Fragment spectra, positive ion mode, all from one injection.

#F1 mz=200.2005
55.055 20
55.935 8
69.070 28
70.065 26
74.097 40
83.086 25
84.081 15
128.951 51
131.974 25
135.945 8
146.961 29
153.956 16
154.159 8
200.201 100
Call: Losses from the precursor: C2H6O to 154.159. Main product ions: 84.081 C5H10N+, 83.086 C6H11+, 74.097 C4H12N+, 70.065 C4H8N+, 69.070 C5H9+, 55.055 C4H7+. Likely formula C12H25NO ([M+H]+, ion C12H26NO+). Retention time: 4.9 min.

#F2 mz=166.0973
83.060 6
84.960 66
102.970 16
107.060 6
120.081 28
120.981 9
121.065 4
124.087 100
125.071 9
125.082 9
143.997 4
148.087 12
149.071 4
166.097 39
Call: Losses from the precursor: H2O to 148.087, C2H2O to 124.087. Main product ions: 148.087 C8H10N3+, 125.071 C6H9N2O+, 124.087 C6H10N3+, 83.060 C4H7N2+. Likely formula C8H11N3O ([M+H]+, ion C8H12N3O+). Retention time: 4.9 min.

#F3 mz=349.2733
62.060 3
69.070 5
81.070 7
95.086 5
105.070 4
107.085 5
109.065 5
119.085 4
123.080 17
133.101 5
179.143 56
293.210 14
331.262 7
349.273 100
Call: Losses from the precursor: C4H8 to 293.210. [M+H]+ of C22H36O3; a weak lead is 12,15-Epoxy-13,14-dimethyleicosa-10,12,14-trienoic acid, CCCCCc1oc(C=CCCCCCCCCC(=O)O)c(C)c1C or something close to it. Retention time: 4.9 min.
Structure candidates for C22H36O3 [M+H]+, most likely first: 12,15-Epoxy-13,14-dimethyleicosa-10,12,14-trienoic acid, CCCCCc1oc(C=CCCCCCCCCC(=O)O)c(C)c1C, p=53%; something else, p=47%

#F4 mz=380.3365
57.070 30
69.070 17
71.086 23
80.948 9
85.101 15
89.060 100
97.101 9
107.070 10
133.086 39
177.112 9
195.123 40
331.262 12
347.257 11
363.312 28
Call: Losses from the precursor: NH3 to 363.312. [M+NH4]+ of C20H42O5; probably 3,6,9,12-Tetraoxatetracosan-1-ol, CCCCCCCCCCCCOCCOCCOCCOCCO or a near isomer. Likely class: Organooxygen compounds. Retention time: 5.0 min.
Structure candidates for C20H42O5 [M+NH4]+, most likely first: 3,6,9,12-Tetraoxatetracosan-1-ol, CCCCCCCCCCCCOCCOCCOCCOCCO, p=73%; 2-[2-[2-[2-(3-methylundecoxy)ethoxy]ethoxy]ethoxy]ethanol, CCCCCCCCC(C)CCOCCOCCOCCOCCO, p=3%; something else, p=24%

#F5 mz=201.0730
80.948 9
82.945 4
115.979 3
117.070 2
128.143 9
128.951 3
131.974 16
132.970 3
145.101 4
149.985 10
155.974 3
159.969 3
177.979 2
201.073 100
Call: Reads as inorganic or metal-containing ion. Retention time: 5.0 min.

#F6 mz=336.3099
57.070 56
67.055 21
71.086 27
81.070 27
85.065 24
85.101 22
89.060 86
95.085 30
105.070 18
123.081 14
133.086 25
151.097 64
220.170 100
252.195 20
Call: Ion formula probably C18H42NO4+. A better scan would help confirm this. Retention time: 5.0 min.

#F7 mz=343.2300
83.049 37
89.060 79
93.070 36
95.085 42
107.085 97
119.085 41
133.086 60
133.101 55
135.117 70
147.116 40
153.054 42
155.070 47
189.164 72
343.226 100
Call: Fragments with one fitting formula: 135.117 C10H15+, 107.085 C8H11+, 89.060 C4H9O2+. Retention time: 5.0 min.

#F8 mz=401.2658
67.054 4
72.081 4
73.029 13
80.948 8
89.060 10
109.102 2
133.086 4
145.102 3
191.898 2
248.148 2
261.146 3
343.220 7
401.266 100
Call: Fragments with one fitting formula: 89.060 C4H9O2+, 73.029 C3H5O2+, 67.054 C5H7+. Retention time: 5.0 min.

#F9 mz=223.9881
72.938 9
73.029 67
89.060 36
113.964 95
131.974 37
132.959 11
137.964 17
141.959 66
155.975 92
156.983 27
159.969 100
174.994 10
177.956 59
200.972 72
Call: Reads as inorganic or metal-containing ion. Retention time: 5.0 min.

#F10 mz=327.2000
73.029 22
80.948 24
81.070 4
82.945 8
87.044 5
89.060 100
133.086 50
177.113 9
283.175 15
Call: Likely heptaethylene glycol, OCCOCCOCCOCCOCCOCCOCCO (C14H30O8, [M+H]+). Likely class: Organooxygen compounds. Retention time: 5.0 min.
Structure candidates for C14H30O8 [M+H]+, most likely first: heptaethylene glycol, OCCOCCOCCOCCOCCOCCOCCO, p=72%; something else, p=28%

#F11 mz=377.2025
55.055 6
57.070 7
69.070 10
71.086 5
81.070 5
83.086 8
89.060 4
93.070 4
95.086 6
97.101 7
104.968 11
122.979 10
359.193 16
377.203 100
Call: Losses from the precursor: H2O to 359.193. Fragments with one fitting formula: 97.101 C7H13+, 83.086 C6H11+, 69.070 C5H9+. Retention time: 5.0 min.

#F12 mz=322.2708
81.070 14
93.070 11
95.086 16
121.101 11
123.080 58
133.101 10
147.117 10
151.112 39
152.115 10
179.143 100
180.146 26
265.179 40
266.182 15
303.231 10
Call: Ion formula C18H37NNaO2+; adduct and structure open. Another ion of the same compound would help confirm this. Retention time: 5.0 min.

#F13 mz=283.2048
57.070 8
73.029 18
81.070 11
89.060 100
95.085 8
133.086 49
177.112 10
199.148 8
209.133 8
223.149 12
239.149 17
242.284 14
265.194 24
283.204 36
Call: Losses from the precursor: H2O to 265.194. Ion formula C20H27O+; adduct and structure open. A better scan would help confirm this. Much of the strong signal is not assigned to this ion. Retention time: 5.0 min.

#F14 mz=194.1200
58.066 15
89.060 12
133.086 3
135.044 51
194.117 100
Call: Likely formula C11H15NO2 ([M+H]+, ion C11H16NO2+). Retention time: 5.1 min.
Structure candidates for C11H15NO2 [M+H]+, most likely first: Butyl 4-aminobenzoate, CCCCOC(=O)c1ccc(N)cc1, p=20%; pentyl pyridine-4-carboxylate, CCCCCOC(=O)c1ccncc1, p=4%; something else, p=76%

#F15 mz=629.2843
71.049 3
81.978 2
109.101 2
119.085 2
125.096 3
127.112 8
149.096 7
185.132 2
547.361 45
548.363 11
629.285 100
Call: Fragments with one fitting formula: 149.096 C10H13O+, 127.112 C8H15O+, 125.096 C8H13O+. Retention time: 5.1 min.

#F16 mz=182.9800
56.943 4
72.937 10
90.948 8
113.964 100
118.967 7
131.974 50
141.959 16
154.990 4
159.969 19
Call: Reads as inorganic or metal-containing ion. Retention time: 5.1 min.

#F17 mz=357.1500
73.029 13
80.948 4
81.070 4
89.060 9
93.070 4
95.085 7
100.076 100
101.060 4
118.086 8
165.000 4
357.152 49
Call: Likely iron adduct ion: FeC17H32NOCl+. A better scan would help confirm this. Retention time: 5.1 min.

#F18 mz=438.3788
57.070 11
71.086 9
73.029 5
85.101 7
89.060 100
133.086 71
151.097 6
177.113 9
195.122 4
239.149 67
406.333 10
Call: Likely formula C23H48O6 ([M+NH4]+, ion C23H52NO6+). Likely class: Organooxygen compounds. Retention time: 5.1 min.
Structure candidates for C23H48O6 [M+NH4]+, most likely first: 2-[2-[2-[2-(2-tridecoxyethoxy)ethoxy]ethoxy]ethoxy]ethanol, CCCCCCCCCCCCCOCCOCCOCCOCCOCCO, p=13%; CCCCCCCCCCCC(C)OCCOCCOCCOCCOCCO (in silico), p=8%; CCCCCCCC(CCCCC)OCCOCCOCCOCCOCCO, p=3%; something else, p=76%

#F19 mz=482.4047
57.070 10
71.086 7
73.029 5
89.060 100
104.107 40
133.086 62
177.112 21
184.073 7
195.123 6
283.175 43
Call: Main product ions: 283.175 C12H27O7+, 57.070 C4H9+. Ion formula probably C25H56NO7+. Retention time: 5.1 min.

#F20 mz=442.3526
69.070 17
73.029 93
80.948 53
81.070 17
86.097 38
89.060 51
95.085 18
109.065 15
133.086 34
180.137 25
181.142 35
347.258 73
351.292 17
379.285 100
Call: Peaks explained: 379.285 C23H39O4+, 347.258 C22H35O3+, 180.137 C11H18NO+, 95.085 C7H11+, 86.097 C5H12N+, 73.029 C3H5O2+. Ion formula probably C25H48NO5+. Retention time: 5.1 min.

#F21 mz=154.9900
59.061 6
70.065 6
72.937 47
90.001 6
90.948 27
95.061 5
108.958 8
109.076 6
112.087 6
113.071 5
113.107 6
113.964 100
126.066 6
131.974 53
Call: Reads as inorganic or metal-containing ion. Retention time: 5.2 min.

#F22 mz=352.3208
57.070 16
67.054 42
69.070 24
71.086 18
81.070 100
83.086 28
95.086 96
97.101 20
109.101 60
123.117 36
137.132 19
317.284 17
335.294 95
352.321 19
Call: Losses from the precursor: NH3 to 335.294, H2O + NH3 to 317.284. Tentatively the lipid FA 22:3 (C22H38O2, [M+NH4]+). Retention time: 5.2 min.

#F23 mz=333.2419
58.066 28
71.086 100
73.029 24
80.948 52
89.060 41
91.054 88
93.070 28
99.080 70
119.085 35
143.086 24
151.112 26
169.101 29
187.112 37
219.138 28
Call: Assigned ions: 91.054 C7H7+, 71.086 C5H11+. Likely formula C21H32O3 ([M+H]+, ion C21H33O3+). Retention time: 5.2 min.

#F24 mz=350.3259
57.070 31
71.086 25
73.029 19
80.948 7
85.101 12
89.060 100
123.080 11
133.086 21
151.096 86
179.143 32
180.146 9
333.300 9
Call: Fragment formulas: 179.143 C12H19O+, 151.096 C6H15O4+, 57.070 C4H9+. [M+NH4]+ of C19H40O4; a weak lead is 2-[2-(2-tridecoxyethoxy)ethoxy]ethanol, CCCCCCCCCCCCCOCCOCCOCCO or something close to it. Likely class: Organooxygen compounds. Retention time: 5.2 min.
Structure candidates for C19H40O4 [M+NH4]+, most likely first: 2-[2-(2-tridecoxyethoxy)ethoxy]ethanol, CCCCCCCCCCCCCOCCOCCOCCO, p=55%; 2-[2-[2-(11-methyldodecoxy)ethoxy]ethoxy]ethanol, CC(C)CCCCCCCCCCOCCOCCOCCO, p=7%; something else, p=38%

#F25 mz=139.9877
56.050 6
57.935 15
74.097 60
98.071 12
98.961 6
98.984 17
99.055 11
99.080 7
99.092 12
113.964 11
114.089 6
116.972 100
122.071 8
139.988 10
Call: Reads as inorganic or metal-containing ion. A better scan would help confirm this. Retention time: 5.2 min.

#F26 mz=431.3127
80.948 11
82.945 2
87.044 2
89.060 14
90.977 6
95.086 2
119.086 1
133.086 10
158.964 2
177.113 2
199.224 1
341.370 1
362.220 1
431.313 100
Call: Ion formula probably C27H43O4+. A better scan would help confirm this. Retention time: 5.2 min.

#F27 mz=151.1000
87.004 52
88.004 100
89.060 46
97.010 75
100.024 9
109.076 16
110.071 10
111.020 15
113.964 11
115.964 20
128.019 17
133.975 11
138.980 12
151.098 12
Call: No annotation. Retention time: 5.3 min.

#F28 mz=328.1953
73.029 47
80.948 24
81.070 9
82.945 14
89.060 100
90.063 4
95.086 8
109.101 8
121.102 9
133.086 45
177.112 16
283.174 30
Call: Losses from the precursor: CH3NO to 283.174. Likely O=COCCOCCOCCOCCOCCOCCO (C13H26O8, [M+NH4]+). Likely class: Carboxylic acids and derivatives. Retention time: 5.3 min.
Structure candidates for C13H26O8 [M+NH4]+, most likely first: O=COCCOCCOCCOCCOCCOCCO, p=73%; something else, p=27%

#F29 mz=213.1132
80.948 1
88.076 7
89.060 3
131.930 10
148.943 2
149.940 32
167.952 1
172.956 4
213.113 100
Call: Reads as inorganic or metal-containing ion. Retention time: 5.3 min.

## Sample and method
Source given for the study: environmental samples
Acquired on: Q Exactive
Preparation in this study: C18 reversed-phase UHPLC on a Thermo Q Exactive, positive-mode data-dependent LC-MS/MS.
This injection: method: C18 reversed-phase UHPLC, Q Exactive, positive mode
Project: EMP 500 Metabolomics
Tags: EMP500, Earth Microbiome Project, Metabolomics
